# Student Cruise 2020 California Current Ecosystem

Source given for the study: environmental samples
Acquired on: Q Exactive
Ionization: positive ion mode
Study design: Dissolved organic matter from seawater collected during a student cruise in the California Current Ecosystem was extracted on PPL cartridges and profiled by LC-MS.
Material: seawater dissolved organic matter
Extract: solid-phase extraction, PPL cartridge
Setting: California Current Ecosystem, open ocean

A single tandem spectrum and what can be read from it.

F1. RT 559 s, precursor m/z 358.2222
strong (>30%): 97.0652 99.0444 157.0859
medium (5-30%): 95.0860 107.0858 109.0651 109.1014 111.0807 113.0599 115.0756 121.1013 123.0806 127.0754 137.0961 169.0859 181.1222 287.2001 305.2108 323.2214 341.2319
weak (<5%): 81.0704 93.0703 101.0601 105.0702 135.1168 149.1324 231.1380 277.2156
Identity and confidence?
Likely formula C18H28O6 ([M+NH4]+, ion C18H32NO6+). (p = 0.83).
Assigned peaks: 231.1380 C15H19O2+ (loss of C3H13NO4) | 181.1222 C11H17O2+ (loss of C7H15NO4) | 169.0859 C9H13O3+ (loss of C9H19NO3) | 157.0859 C8H13O3+ | 149.1324 C11H17+ | 135.1168 C10H15+ | 127.0754 C7H11O2+ | 115.0756 C6H11O2+ | 113.0599 C6H9O2+ | 111.0807 C7H11O+ | 109.1014 C8H13+ | 109.0651 C7H9O+ | 107.0858 C8H11+ | 105.0702 C8H9+ | 101.0601 C5H9O2+ | 99.0444 C5H7O2+ | 97.0652 C6H9O+ | 95.0860 C7H11+ | 93.0703 C7H9+ | 81.0704 C6H9+
